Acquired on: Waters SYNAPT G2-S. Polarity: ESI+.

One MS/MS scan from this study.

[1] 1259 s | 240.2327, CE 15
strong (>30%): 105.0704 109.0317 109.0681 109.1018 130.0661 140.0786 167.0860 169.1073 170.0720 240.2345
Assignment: Tentative composition C15H30NO+. This scan alone may not settle the call. Much of the strong signal is not assigned to this ion. The spectrum may be mixed.
